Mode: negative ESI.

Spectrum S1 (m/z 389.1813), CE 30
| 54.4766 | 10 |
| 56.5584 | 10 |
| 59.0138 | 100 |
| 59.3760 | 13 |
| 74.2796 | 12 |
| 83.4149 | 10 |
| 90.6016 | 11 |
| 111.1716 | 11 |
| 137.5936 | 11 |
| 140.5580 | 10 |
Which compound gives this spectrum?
Composition C18H29O9-; not identified further. A better scan would help confirm this. (p = 0.96). RT 1728 s.
Fragment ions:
  59.0138 C2H3O2-

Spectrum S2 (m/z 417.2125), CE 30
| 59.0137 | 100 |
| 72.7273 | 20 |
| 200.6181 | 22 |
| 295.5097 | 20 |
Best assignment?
Composition C20H33O9-; not identified further. A better scan would help confirm this. (p = 0.95). RT 1728 s.
Fragment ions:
  59.0137 C2H3O2-

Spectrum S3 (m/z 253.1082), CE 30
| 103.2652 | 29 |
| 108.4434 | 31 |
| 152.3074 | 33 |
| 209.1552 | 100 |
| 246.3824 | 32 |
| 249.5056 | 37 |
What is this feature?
Ion formula probably C13H17O5-. A better scan would help confirm this. The spectrum may be mixed. RT 1728 s.

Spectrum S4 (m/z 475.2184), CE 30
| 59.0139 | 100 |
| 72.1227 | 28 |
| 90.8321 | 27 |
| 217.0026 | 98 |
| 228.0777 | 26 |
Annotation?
Ion formula probably C22H35O11-. This ion alone may not settle the call. Much of the strong signal is not assigned to this ion. The spectrum may be mixed. RT 1728 s.

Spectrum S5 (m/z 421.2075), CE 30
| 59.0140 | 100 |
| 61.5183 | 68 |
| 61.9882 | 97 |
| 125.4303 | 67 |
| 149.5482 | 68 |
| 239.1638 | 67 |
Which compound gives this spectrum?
Ion formula probably C19H33O10-. A better scan would help confirm this. Much of the strong signal is not assigned to this ion. The spectrum may be mixed. RT 1728 s.

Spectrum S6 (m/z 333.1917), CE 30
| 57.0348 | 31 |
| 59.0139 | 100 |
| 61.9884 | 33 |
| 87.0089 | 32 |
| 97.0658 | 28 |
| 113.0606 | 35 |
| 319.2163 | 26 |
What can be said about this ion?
Composition C16H29O7-; not identified further. A better scan would help confirm this. (p = 0.93) The spectrum may be mixed. RT 1728 s.
Fragment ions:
  57.0348 C3H5O-
  59.0139 C2H3O2-
  87.0089 C3H3O3-
  97.0658 C6H9O-
  113.0606 C6H9O2-

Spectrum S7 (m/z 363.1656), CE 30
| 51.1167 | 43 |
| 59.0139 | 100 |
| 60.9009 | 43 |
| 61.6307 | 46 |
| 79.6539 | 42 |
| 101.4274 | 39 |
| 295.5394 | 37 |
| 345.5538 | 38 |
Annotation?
Ion formula probably C16H27O9-. A better scan would help confirm this. Much of the strong signal is not assigned to this ion. The spectrum may be mixed. RT 1728 s.

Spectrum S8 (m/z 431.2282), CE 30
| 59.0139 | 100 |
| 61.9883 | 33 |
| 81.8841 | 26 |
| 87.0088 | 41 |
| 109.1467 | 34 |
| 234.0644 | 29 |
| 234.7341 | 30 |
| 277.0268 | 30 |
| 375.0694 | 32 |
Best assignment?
Composition C21H35O9-; not identified further. A better scan would help confirm this. Much of the strong signal is not assigned to this ion. RT 1729 s.

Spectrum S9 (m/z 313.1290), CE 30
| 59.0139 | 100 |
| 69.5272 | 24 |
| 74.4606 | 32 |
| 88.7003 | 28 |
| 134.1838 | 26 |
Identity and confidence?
Ion formula probably C15H21O7-. A better scan would help confirm this. The spectrum may be mixed. RT 1729 s.

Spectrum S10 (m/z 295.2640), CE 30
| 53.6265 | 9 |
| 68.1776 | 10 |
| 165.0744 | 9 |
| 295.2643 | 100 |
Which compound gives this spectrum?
Ion formula probably C19H35O2-. A better scan would help confirm this. RT 1729 s.

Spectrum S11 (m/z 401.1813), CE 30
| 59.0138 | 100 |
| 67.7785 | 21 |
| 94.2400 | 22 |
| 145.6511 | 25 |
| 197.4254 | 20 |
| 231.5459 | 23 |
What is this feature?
Composition C19H29O9-; not identified further. A better scan would help confirm this. Much of the strong signal is not assigned to this ion. The spectrum may be mixed. RT 1729 s.

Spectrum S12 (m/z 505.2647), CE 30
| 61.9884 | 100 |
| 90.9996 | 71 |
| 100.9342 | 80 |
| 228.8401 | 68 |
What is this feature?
Ion formula probably C24H41O11-. This ion alone may not settle the call. Much of the strong signal is not assigned to this ion. The spectrum may be mixed. RT 1729 s.

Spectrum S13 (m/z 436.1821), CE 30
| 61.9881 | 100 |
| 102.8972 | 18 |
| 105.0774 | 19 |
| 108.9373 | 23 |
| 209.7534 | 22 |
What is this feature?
Ranked ion formulas (unconfirmed): C18H30NO11- (score 0.30, explains 36%). RT 1729 s.

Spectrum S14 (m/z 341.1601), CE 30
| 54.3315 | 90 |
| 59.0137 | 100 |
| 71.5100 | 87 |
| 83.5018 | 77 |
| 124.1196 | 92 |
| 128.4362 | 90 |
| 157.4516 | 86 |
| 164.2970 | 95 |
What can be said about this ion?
Ion formula probably C17H25O7-. A better scan would help confirm this. Much of the strong signal is not assigned to this ion. The spectrum may be mixed. RT 1730 s.

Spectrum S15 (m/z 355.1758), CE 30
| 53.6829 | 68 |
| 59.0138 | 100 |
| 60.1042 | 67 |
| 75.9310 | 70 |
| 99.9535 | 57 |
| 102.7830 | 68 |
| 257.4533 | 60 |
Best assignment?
Composition C18H27O7-; not identified further. This ion alone may not settle the call. Much of the strong signal is not assigned to this ion. The spectrum may be mixed. RT 1730 s.

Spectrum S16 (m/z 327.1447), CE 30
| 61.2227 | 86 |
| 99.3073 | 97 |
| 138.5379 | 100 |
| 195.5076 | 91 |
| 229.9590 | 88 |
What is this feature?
Ion formula probably C16H23O7-. A better scan would help confirm this. Much of the strong signal is not assigned to this ion. The spectrum may be mixed. RT 1730 s.

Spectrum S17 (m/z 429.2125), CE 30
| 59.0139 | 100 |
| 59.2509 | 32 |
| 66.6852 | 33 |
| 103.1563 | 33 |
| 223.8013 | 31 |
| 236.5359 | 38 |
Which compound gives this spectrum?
Ion formula probably C21H33O9-. A better scan would help confirm this. Much of the strong signal is not assigned to this ion. The spectrum may be mixed. RT 1731 s.

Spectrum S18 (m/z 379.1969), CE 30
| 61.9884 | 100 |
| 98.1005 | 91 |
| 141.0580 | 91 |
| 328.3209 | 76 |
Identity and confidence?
Ion formula probably C17H31O9-. A better scan would help confirm this. Much of the strong signal is not assigned to this ion. The spectrum may be mixed. RT 1731 s.

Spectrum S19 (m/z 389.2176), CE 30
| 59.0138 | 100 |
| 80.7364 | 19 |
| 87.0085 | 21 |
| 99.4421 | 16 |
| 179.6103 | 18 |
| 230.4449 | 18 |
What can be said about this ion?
Composition C19H33O8-; not identified further. (p = 0.96) The spectrum may be mixed. RT 1731 s.
Fragment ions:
  59.0138 C2H3O2-
  87.0085 C3H3O3-

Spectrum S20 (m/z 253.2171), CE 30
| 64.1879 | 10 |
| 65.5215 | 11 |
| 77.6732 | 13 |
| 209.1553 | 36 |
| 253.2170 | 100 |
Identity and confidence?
Composition C16H29O2-; not identified further. A better scan would help confirm this. (p = 0.98). RT 1731 s.
Fragment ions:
  209.1553 C13H21O2- (loss of C3H8)
  253.2170 C16H29O2- (precursor)

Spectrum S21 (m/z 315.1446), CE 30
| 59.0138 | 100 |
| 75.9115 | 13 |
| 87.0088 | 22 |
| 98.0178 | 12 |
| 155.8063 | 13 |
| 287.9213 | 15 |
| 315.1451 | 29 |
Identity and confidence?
Composition C15H23O7-; not identified further. A better scan would help confirm this. (p = 0.93). RT 1731 s.
Fragment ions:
  59.0138 C2H3O2-
  87.0088 C3H3O3-
  315.1451 C15H23O7- (precursor)

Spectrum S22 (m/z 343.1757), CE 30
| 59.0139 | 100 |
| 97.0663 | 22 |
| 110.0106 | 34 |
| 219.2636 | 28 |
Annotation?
Ion formula probably C17H27O7-. (p = 0.89) The spectrum may be mixed. RT 1731 s.
Fragment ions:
  59.0139 C2H3O2-
  97.0663 C6H9O-

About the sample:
Source: Caenorhabditis elegans
Instrument: Thermo Orbitrap ID-X Tribrid
Study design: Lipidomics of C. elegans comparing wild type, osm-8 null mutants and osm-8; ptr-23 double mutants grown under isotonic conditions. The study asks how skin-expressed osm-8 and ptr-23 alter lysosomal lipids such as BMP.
Time: day 1 adult
Medium: NGM plates with OP50, 51 mM NaCl
Genotype: wild type
Material: whole worms (day 1 adults)
Method: negative mode lipidomics, C18
Study: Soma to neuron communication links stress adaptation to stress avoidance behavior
